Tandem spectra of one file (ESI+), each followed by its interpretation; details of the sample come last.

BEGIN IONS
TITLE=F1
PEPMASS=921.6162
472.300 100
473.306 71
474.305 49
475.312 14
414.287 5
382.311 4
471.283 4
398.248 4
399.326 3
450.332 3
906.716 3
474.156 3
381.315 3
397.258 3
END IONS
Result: Tentative composition C52H86N2NaO10+. Eluted at 1044 s.

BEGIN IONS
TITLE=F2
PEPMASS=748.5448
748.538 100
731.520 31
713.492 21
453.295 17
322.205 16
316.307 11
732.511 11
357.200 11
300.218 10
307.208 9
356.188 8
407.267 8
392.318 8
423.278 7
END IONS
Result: Mass differences fit NH3 to 731.520. Ranked ion formulas (unconfirmed): C40H79NO9P+ 0.26. Eluted at 1065 s.

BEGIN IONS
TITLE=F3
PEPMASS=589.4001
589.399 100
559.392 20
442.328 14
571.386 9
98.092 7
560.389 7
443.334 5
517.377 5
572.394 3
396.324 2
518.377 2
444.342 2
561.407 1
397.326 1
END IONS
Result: Mass differences fit H2O to 571.386. Ranked ion formulas (unconfirmed): C37H53N2O4+ 0.24. Eluted at 1083 s.

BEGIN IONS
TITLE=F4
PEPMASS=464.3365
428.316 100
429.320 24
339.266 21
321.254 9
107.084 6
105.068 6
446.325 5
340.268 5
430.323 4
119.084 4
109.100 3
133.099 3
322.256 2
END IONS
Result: Likely CC(CCC(=O)NCCC(=O)O)C1CCC2C3CCC4CC(O)CCC4(C)C3CC(O)C12C or a close isomer (C27H45NO5, [M+H]+). Class: Steroids and steroid derivatives. Eluted at 1083 s.
Peak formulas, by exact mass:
  105.068 C8H9+
  107.084 C8H11+
  321.254 C24H33+ loss of C3H13NO5
  339.266 C24H35O+ loss of C3H11NO4
  428.316 C27H42NO3+ loss of 2 H2O
  446.325 C27H44NO4+ loss of H2O

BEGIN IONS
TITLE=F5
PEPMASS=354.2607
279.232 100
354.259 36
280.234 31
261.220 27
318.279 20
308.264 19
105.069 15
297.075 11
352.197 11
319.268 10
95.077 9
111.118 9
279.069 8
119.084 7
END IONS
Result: Tentative composition C20H36NO4+. This scan alone may not settle the call. Eluted at 1017 s.
Peak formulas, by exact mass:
  105.069 C8H9+
  111.118 C8H15+
  119.084 C9H11+
  261.220 C18H29O+ loss of C2H7NO3
  279.232 C18H31O2+ loss of C2H5NO2
  354.259 precursor

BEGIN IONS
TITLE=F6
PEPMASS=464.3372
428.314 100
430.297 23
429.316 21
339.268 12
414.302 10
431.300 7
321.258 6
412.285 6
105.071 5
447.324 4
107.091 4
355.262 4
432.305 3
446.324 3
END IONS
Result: Tentatively CC(CCC(=O)NCCC(=O)O)C1CCC2C3CCC4CC(O)CCC4(C)C3CC(O)C12C or a related isomer (C27H45NO5, [M+H]+). Class: Steroids and steroid derivatives. Eluted at 1049 s.
Peak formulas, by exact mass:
  105.071 C8H9+
  339.268 C24H35O+ loss of C3H11NO4
  412.285 C26H38NO3+ loss of CH8O2
  414.302 C26H40NO3+ loss of CH6O2
  428.314 C27H42NO3+ loss of 2 H2O
  430.297 C26H40NO4+ loss of CH6O

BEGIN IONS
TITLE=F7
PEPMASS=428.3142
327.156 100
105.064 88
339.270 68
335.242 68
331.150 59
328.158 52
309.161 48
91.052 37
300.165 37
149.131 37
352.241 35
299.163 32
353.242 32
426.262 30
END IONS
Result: Tentative composition C27H42NO3+. This ion alone may not settle the call. Eluted at 1084 s.

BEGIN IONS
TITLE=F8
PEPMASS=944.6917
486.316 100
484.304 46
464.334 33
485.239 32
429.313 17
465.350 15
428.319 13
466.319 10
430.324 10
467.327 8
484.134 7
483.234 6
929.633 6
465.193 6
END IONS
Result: Tentative composition C54H94N3O10+. This ion alone may not settle the call. Eluted at 1088 s.

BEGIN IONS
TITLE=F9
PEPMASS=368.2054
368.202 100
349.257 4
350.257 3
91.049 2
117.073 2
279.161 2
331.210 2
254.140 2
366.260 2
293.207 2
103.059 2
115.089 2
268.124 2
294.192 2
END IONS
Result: No confident match or formula. Eluted at 1054 s.

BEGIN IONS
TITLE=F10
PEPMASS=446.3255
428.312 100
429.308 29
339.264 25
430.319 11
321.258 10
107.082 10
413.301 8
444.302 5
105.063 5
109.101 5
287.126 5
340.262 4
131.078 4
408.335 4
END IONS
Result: Tentative composition C27H44NO4+. Eluted at 1084 s.
Peak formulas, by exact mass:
  109.101 C8H13+
  321.258 C24H33+ loss of C3H11NO4
  339.264 C24H35O+ loss of C3H9NO3
  340.262 C23H34NO+ loss of C4H10O3
  428.312 C27H42NO3+ loss of H2O

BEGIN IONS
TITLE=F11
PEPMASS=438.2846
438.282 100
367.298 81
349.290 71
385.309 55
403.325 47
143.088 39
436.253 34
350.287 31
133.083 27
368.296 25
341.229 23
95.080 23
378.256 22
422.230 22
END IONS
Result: Tentative composition C22H41NNaO6+. This ion alone may not settle the call. Much of the strong signal is not assigned to this ion. Eluted at 1090 s.

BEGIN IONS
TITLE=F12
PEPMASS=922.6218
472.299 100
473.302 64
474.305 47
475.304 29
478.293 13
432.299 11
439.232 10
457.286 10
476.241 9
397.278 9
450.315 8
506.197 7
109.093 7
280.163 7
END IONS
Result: Tentative composition C52H86N2NaO10+. The selected precursor is its M+1 isotope peak. Eluted at 1042 s.

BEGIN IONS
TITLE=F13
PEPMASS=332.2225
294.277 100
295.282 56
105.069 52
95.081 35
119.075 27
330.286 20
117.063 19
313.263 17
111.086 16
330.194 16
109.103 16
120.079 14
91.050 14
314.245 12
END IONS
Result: Tentative composition C15H30N3O5+. This spectrum alone may not be enough to confirm it. Much of the strong signal is not assigned to this ion. Eluted at 1030 s.

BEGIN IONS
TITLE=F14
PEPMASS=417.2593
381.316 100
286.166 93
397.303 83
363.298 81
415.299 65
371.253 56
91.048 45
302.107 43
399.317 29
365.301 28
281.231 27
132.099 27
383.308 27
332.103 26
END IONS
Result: Mass differences fit CH2O2 to 371.253. Eluted at 1048 s.

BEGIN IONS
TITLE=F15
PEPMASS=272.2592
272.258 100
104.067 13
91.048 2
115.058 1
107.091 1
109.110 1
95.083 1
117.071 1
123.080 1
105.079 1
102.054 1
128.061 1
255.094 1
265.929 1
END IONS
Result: Tentative composition C16H34NO2+. Eluted at 1016 s.

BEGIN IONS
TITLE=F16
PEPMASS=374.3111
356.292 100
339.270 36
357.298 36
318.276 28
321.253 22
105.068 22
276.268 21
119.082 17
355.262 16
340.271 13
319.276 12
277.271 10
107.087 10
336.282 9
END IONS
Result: Mass differences fit H2O + NH3 to 339.270. By mass alone: 107.087 C8H11+. Eluted at 1029 s.

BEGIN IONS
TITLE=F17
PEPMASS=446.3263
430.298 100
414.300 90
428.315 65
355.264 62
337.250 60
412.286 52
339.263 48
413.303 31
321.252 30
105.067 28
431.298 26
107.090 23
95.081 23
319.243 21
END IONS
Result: Tentative composition C27H44NO4+. Eluted at 1046 s.
Peak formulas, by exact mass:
  319.243 C24H31+ loss of C3H13NO4
  321.252 C24H33+ loss of C3H11NO4
  337.250 C24H33O+ loss of C3H11NO3
  339.263 C24H35O+ loss of C3H9NO3
  355.264 C24H35O2+ loss of C3H9NO2
  412.286 C26H38NO3+ loss of CH6O
  414.300 C26H40NO3+ loss of CH4O
  428.315 C27H42NO3+ loss of H2O
  430.298 C26H40NO4+ loss of CH4

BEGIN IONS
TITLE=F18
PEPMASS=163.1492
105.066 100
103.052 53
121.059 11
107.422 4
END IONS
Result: Tentative composition C12H19+. Much of the strong signal is not assigned to this ion. Eluted at 1020 s.

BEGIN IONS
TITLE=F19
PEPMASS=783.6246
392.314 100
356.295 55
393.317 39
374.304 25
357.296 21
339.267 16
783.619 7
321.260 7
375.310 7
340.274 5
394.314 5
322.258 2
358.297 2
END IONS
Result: Tentative composition C48H83N2O6+. Eluted at 1059 s.
Peak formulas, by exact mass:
  339.267 C24H35O+
  356.295 C24H38NO+
  374.304 C24H40NO2+
  392.314 C24H42NO3+
  394.314 C20H44NO6+
  783.619 precursor

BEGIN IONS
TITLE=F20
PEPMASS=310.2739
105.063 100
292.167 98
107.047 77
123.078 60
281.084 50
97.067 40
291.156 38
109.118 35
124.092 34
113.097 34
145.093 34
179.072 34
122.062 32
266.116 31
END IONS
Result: Tentative composition C19H36NO2+. Much of the strong signal is not assigned to this ion. Eluted at 1087 s.

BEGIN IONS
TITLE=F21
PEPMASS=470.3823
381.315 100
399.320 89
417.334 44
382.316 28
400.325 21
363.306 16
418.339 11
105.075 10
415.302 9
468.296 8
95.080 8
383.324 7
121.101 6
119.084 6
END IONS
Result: Tentatively 5beta-Bufol, CC(CCCC(C)(O)CO)C1CCC2C3C(O)CC4CC(O)CCC4(C)C3CC(O)C12C or a related isomer (C27H48O5, [M+NH4]+). Class: Steroids and steroid derivatives. Eluted at 1024 s.
Peak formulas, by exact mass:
  119.084 C9H11+
  121.101 C9H13+
  363.306 C20H43O5+ loss of C7H9N
  381.315 C27H41O+ loss of H11NO4
  399.320 C27H43O2+ loss of H9NO3
  417.334 C27H45O3+ loss of 2 H2O + NH3
Candidates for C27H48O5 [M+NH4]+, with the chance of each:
  5beta-Bufol, CC(CCCC(C)(O)CO)C1CCC2C3C(O)CC4CC(O)CCC4(C)C3CC(O)C12C: 7%
  5alpha-cholestan-3beta,6alpha,8beta,15alpha,24S-triol, CC(C)C(O)CCC(C)C1CC(O)C2C1(C)CCC1C3(C)CCC(O)CC3C(O)CC12O: 6%
  5b-Cholestane-3a,7a,12a,24,25-pentol, CC(CCC(O)C(C)(C)O)C1CCC2C3C(O)CC4CC(O)CCC4(C)C3CC(O)C12C: 6%
  5b-Cholestane-3a,7a,12a,23R,25-pentol, CC(CC(O)CC(C)(C)O)C1CCC2C3C(O)CC4CC(O)CCC4(C)C3CC(O)C12C: 4%
  CC(C)C(O)CCC(C)C1CC(O)C2C3C(O)C(O)C4CC(O)CCC4(C)C3CCC12C: 4%
  other: 73%

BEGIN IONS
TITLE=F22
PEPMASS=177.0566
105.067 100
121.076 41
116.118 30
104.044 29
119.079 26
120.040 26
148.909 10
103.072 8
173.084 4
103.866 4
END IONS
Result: Not annotated. Eluted at 1071 s.

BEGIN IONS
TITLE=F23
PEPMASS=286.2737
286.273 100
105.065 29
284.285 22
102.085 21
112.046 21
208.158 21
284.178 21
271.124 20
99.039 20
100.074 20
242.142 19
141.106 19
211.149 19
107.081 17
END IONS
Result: Tentative composition C17H36NO2+. Much of the strong signal is not assigned to this ion. Eluted at 1075 s.

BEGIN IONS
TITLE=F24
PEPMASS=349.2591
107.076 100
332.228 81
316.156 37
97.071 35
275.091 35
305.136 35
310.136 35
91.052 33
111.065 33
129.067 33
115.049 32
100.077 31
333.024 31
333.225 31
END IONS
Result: Mass differences fit NH3 to 332.228. Eluted at 1050 s.

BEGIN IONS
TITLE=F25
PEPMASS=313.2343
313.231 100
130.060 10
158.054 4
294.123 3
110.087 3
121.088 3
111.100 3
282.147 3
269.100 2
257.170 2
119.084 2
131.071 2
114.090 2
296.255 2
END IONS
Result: Mass differences fit C4H8 to 257.170. Eluted at 1026 s.

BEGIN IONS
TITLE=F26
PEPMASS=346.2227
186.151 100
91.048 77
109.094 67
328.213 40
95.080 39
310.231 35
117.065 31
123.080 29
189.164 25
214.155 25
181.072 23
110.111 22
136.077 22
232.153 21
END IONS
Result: Mass differences fit H2O to 328.213. Eluted at 1053 s.

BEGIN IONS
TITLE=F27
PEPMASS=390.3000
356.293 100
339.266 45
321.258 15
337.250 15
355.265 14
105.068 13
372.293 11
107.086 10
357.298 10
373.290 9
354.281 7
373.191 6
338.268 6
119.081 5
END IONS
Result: Tentative composition C24H40NO3+. Eluted at 1066 s.

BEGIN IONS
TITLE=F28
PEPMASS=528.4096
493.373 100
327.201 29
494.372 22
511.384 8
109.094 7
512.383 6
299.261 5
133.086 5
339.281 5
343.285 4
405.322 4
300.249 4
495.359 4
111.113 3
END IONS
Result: Mass differences fit H2O + NH3 to 493.373. Eluted at 1057 s.

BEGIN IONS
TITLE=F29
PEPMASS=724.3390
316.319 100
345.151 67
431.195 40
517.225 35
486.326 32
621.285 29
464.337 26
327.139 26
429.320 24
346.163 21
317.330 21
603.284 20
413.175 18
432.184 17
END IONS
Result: Ranked ion formulas (unconfirmed): C32H54NO17+ 0.32. Eluted at 1089 s.

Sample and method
Source: Bacteria (unidentified marine isolate)
Instrument: micrOTOF-Q II
Preparation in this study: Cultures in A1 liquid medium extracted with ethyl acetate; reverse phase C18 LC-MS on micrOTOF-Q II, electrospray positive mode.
Medium: A1 liquid medium
Extract: ethyl acetate
Insecticidal activity class: C
Material: bacterial culture extract
Method: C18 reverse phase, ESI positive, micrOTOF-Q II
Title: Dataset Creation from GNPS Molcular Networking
